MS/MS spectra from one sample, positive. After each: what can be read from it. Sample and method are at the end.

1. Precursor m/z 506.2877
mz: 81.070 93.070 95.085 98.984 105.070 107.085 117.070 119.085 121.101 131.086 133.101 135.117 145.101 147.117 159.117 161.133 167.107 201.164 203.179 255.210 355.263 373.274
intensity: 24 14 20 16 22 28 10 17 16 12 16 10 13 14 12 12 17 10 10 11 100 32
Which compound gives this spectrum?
Ion formula probably C24H45NO8P+. This scan alone may not settle the call. Retention 319 s.
Peak assignments: 255.210 C19H27+; 203.179 C15H23+; 201.164 C15H21+; 167.107 C10H15O2+; 161.133 C12H17+; 159.117 C12H15+; 147.117 C11H15+; 145.101 C11H13+; 135.117 C10H15+; 133.101 C10H13+; 131.086 C10H11+; 121.101 C9H13+; 119.085 C9H11+; 117.070 C9H9+; 107.085 C8H11+; 105.070 C8H9+; 98.984 H4O4P+; 95.085 C7H11+; 93.070 C7H9+; 81.070 C6H9+

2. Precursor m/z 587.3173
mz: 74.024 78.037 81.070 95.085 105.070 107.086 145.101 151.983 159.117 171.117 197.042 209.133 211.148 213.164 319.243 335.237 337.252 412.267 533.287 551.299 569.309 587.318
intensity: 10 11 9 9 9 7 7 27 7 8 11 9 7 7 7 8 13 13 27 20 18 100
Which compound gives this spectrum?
Ion formula probably C31H48NaO9+. This scan alone may not settle the call. Retention 319 s.
Peak assignments: 587.318 C31H48NaO9+ precursor; 569.309 C31H46NaO8+ loss of H2O; 337.252 C24H33O+; 335.237 C24H31O+; 319.243 C24H31+; 213.164 C16H21+; 211.148 C16H19+; 209.133 C16H17+; 197.042 C7H10NaO5+; 171.117 C13H15+; 159.117 C12H15+; 145.101 C11H13+; 107.086 C8H11+; 105.070 C8H9+; 95.085 C7H11+; 81.070 C6H9+

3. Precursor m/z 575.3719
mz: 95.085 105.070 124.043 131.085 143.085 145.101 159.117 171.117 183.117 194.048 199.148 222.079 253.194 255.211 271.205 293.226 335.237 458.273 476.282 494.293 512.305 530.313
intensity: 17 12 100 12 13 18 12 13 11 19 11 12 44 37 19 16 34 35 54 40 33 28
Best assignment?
Mass differences fit C2H7N to 530.313. Candidate ion formulas, none certain: C29H55N2O7S+ (score 0.60, explains 100%). If C29H55N2O7S+: fragment formulas: 530.313 C27H48NO7S+, 512.305 C27H46NO6S+, 494.293 C27H44NO5S+, 476.282 C27H42NO4S+, 458.273 C27H40NO3S+, 335.237 C16H35N2O3S+, 271.205 C19H27O+, 255.211 C19H27+, 253.194 C19H25+, 222.079 C8H16NO4S+, 199.148 C15H19+, 194.048 C6H12NO4S+, 183.117 C14H15+, 171.117 C13H15+, 159.117 C12H15+, 145.101 C11H13+, 143.085 C11H11+, 131.085 C10H11+, 124.043 C3H10NO2S+, 105.070 C8H9+, 95.085 C7H11+. Retention 319 s.

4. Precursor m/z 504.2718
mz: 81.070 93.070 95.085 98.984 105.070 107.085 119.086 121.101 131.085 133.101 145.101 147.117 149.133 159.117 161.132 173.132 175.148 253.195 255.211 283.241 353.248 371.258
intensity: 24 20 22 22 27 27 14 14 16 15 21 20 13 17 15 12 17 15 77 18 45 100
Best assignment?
Fragments with one fitting formula: 161.132 C12H17+, 159.117 C12H15+, 149.133 C11H17+, 147.117 C11H15+, 145.101 C11H13+, 133.101 C10H13+, 131.085 C10H11+, 121.101 C9H13+, 119.086 C9H11+, 107.085 C8H11+, 105.070 C8H9+, 95.085 C7H11+, 93.070 C7H9+, 81.070 C6H9+. Candidate ion formulas, none certain: C24H43NO8P+ (score 0.45, explains 100%). Retention 322 s.

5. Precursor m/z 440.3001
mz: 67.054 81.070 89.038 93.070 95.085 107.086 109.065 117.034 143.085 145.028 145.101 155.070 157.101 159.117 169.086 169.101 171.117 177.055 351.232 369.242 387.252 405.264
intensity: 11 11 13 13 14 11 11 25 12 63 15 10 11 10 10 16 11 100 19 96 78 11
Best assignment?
Likely formula C24H38O6 ([M+NH4]+, ion C24H42NO6+). Likely class: Steroids and steroid derivatives. This scan alone may not settle the call. Retention 323 s.
Ranked candidates for C24H38O6 [M+NH4]+: 0.07 CC(CCC(=O)O)C1CCC2C3C(O)CC4CC(O)CCC4(C)C3C(=O)C(O)C12C; 0.05 CC(CCC(=O)O)C1CCC2C3C(O)CC4CC(O)CCC4(C)C3CC(=O)OC12C; 0.03 CC(CCC(=O)O)C1CCC2C3C(O)C(=O)C4CC(O)CCC4(C)C3CC(O)C12C; 0.03 CC(CC(O)C(=O)O)C1CCC2C3C(O)CC4CC(=O)CCC4(C)C3CC(O)C12C (in silico); 0.03 CC(CCC(=O)O)C1CCC2C3C(O)CC4CC(O)CCC4(C)C3(O)CC(=O)C12C; 0.79 not listed
Peak assignments: 405.264 C24H37O5+ loss of H2O + NH3; 387.252 C24H35O4+ loss of 2 H2O + NH3; 369.242 C24H33O3+ loss of H9NO3; 351.232 C24H31O2+ loss of H11NO4; 177.055 C10H9O3+; 171.117 C13H15+; 169.101 C13H13+; 169.086 C9H13O3+; 159.117 C12H15+; 157.101 C12H13+; 155.070 C8H11O3+; 145.101 C11H13+; 145.028 C9H5O2+; 143.085 C11H11+; 117.034 C8H5O+; 109.065 C7H9O+; 107.086 C8H11+; 95.085 C7H11+; 93.070 C7H9+; 89.038 C7H5+; 81.070 C6H9+; 67.054 C5H7+

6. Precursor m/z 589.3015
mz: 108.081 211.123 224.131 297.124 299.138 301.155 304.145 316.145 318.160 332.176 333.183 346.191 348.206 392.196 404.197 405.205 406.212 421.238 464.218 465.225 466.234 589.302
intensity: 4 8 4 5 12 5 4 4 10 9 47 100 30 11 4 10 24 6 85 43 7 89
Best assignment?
Likely formula C33H40N4O6 ([M+H]+, ion C33H41N4O6+). Likely class: Tetrapyrroles and derivatives. Retention 323 s.
Ranked candidates for C33H40N4O6 [M+H]+: 0.10 CC=C1C(=CC2=NC(=Cc3[nH]c(CC4NC(=O)C(CC)=C4C)c(C)c3CCC(=O)O)C(CCC(=O)O)=C2C)NC(=O)C1C (in silico); 0.90 not listed
Peak assignments: 589.302 C33H41N4O6+ precursor; 466.234 C26H32N3O5+ loss of C7H9NO; 464.218 C26H30N3O5+ loss of C7H11NO; 406.212 C24H28N3O3+ loss of C9H13NO3; 405.205 C26H29O4+ loss of C7H12N4O2; 392.196 C23H26N3O3+ loss of C10H15NO3; 348.206 C22H26N3O+; 346.191 C22H24N3O+; 333.183 C21H23N3O+•; 332.176 C21H22N3O+; 318.160 C20H20N3O+; 301.155 C17H21N2O3+; 299.138 C17H19N2O3+; 297.124 C17H17N2O3+; 211.123 C14H15N2+; 108.081 C7H10N+

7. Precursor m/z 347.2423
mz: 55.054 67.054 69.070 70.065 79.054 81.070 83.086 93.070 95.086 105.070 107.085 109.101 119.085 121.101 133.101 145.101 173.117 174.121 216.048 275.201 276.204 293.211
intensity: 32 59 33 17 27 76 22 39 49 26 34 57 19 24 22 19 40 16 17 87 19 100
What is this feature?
Mass differences fit 3 H2O to 293.211. Fragments with one fitting formula: 173.117 C9H17O3+, 145.101 C11H13+, 133.101 C10H13+, 121.101 C9H13+, 119.085 C9H11+, 109.101 C8H13+, 107.085 C8H11+, 105.070 C8H9+, 95.086 C7H11+, 93.070 C7H9+, 83.086 C6H11+, 81.070 C6H9+, 79.054 C6H7+, 70.065 C4H8N+, 69.070 C5H9+, 67.054 C5H7+, 55.054 C4H7+. Retention 324 s.

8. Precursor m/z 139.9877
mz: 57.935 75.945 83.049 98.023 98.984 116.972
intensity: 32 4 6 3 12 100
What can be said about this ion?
Reads as inorganic or metal-containing ion. Retention 326 s.

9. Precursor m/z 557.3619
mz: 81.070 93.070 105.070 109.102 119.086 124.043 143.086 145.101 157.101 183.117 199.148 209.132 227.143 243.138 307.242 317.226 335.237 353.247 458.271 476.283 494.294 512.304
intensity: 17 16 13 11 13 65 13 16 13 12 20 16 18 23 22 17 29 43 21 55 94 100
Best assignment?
Mass differences fit C2H7N to 512.304. Fragments with one fitting formula: 157.101 C12H13+, 145.101 C11H13+, 143.086 C11H11+, 119.086 C9H11+, 109.102 C8H13+, 105.070 C8H9+, 93.070 C7H9+, 81.070 C6H9+. Candidate ion formulas, none certain: C29H53N2O6S+ (score 0.43, explains 96%). Retention 326 s.

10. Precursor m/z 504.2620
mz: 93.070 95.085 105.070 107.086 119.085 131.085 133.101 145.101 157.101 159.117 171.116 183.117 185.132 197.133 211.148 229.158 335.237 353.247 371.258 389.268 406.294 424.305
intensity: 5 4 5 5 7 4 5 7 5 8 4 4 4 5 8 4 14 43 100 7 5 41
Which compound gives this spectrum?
Composition C24H42NO8S+; not identified further. Much of the strong signal is not assigned to this ion. Retention 326 s.

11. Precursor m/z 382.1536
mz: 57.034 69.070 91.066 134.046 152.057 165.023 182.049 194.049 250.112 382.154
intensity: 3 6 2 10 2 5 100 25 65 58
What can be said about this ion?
Likely CSc1nc(NCC=C(C)C)c2ncn(C3OC(CO)C(O)C3O)c2n1 (C16H23N5O4S, [M+H]+). Likely class: Purine nucleosides. Retention 328 s.
Ranked candidates for C16H23N5O4S [M+H]+: 0.78 CSc1nc(NCC=C(C)C)c2ncn(C3OC(CO)C(O)C3O)c2n1; 0.22 not listed
Peak assignments: 382.154 C16H24N5O4S+ precursor; 250.112 C11H16N5S+ (piece *n1cnc2c(NCC=C(C)C)nc(SC)nc21); 194.049 C7H8N5S+ loss of C9H16O4; 182.049 C6H8N5S+; 165.023 C6H5N4S+; 134.046 C5H4N5+; 69.070 C5H9+ (piece *CC=C(C)C)

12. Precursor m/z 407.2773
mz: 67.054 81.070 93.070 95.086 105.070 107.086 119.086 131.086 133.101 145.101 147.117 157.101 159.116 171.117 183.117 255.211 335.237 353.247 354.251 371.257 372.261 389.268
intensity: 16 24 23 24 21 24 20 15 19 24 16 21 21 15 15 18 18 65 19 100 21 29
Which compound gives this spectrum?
Likely formula C24H38O5 ([M+H]+, ion C24H39O5+). Retention 328 s.
Ranked candidates for C24H38O5 [M+H]+: 0.05 CC(CCC(=O)O)C1CCC2C3C(=O)C(O)C4CC(O)CCC4(C)C3CCC12C; 0.04 3alpha,12beta-Dihydroxy-11-oxo-5beta-cholan-24-oic Acid, CC(CCC(=O)O)C1CCC2C3CCC4CC(O)CCC4(C)C3C(=O)C(O)C12C; 0.03 CC(CCC(=O)O)C1CCC2C3C(=O)CC4CC(O)CCC4(C)C3C(O)CC12C; 0.03 CC12CCC(O)CC1C(=O)CC1C2CCC2(C)C(C(CO)CCC(=O)O)CCC12 (in silico); 0.85 not listed
Peak assignments: 389.268 C24H37O4+ loss of H2O; 371.257 C24H35O3+ loss of 2 H2O; 353.247 C24H33O2+ loss of 3 H2O; 335.237 C24H31O+ loss of H8O4; 255.211 C19H27+ loss of C5H12O5; 183.117 C14H15+; 171.117 C13H15+; 159.116 C12H15+; 157.101 C12H13+; 147.117 C11H15+; 145.101 C11H13+; 133.101 C10H13+; 131.086 C10H11+; 119.086 C9H11+; 107.086 C8H11+; 105.070 C8H9+; 95.086 C7H11+; 93.070 C7H9+; 81.070 C6H9+; 67.054 C5H7+

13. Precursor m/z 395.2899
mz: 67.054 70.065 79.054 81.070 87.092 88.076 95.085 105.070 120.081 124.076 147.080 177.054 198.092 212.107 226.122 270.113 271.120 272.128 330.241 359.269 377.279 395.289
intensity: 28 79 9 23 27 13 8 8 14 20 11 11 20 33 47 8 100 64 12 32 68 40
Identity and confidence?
Ion formula probably C22H39N2O4+. Retention 329 s.
Peak assignments: 395.289 C22H39N2O4+ precursor; 377.279 C22H37N2O3+ loss of H2O; 359.269 C22H35N2O2+ loss of 2 H2O; 212.107 C14H14NO+ loss of C8H25NO3; 198.092 C13H12NO+ loss of C9H27NO3; 177.054 C10H9O3+; 147.080 C10H11O+; 124.076 C7H10NO+; 120.081 C8H10N+; 105.070 C8H9+; 95.085 C7H11+; 88.076 C4H10NO+; 87.092 C4H11N2+; 81.070 C6H9+; 79.054 C6H7+; 70.065 C4H8N+; 67.054 C5H7+

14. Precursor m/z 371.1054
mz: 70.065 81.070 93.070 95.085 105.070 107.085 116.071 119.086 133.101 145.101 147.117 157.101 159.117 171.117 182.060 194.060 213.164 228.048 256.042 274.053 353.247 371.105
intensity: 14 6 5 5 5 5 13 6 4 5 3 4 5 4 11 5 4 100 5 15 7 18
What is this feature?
Ion formula probably C19H19N2O4S+. Likely class: Carboxylic acids and derivatives. Retention 329 s.
Peak assignments: 371.105 C19H19N2O4S+ precursor; 274.053 C14H12NO3S+ loss of C5H7NO; 256.042 C14H10NO2S+ loss of C5H9NO2; 228.048 C13H10NOS+ loss of C6H9NO3; 194.060 C13H8NO+ loss of C6H11NO3S; 182.060 C12H8NO+ loss of C7H11NO3S; 159.117 C12H15+; 145.101 C11H13+; 133.101 C10H13+; 119.086 C9H11+; 116.071 C5H10NO2+; 107.085 C8H11+; 105.070 C8H9+; 95.085 C7H11+; 93.070 C7H9+; 81.070 C6H9+; 70.065 C4H8N+

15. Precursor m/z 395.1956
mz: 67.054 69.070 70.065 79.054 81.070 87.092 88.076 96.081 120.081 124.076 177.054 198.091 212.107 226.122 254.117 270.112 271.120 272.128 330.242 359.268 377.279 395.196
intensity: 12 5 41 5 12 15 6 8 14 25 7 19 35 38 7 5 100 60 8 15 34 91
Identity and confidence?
Likely formula C23H26N2O4 ([M+H]+, ion C23H27N2O4+). Likely class: Cinnamic acids and derivatives. This scan alone may not settle the call. Retention 329 s.
Ranked candidates for C23H26N2O4 [M+H]+: 0.08 COc1cc(C=CC(=O)N(CCCCN)C(=O)C=Cc2ccccc2)ccc1O (in silico); 0.04 COc1cc(C=CC(O)=NCCCCNC(=O)C=Cc2ccccc2)ccc1O (in silico); 0.88 not listed
Peak assignments: 395.196 C23H27N2O4+ precursor; 272.128 C16H18NO3+ loss of C7H9NO; 271.120 C16H17NO3+•; 270.112 C16H16NO3+ loss of C7H11NO; 254.117 C16H16NO2+ loss of C7H11NO2; 226.122 C15H16NO+ loss of C8H11NO3; 212.107 C14H14NO+ loss of C9H13NO3; 198.091 C13H12NO+ loss of C10H15NO3; 177.054 C10H9O3+; 124.076 C7H10NO+; 120.081 C8H10N+; 96.081 C6H10N+; 88.076 C4H10NO+; 87.092 C4H11N2+; 81.070 C6H9+; 79.054 C6H7+; 70.065 C4H8N+; 69.070 C5H9+; 67.054 C5H7+

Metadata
Sample origin: Mus musculus
Acquired on: Q Exactive
This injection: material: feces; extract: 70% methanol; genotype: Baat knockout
Dataset: BAAT knockout mouse metabolome
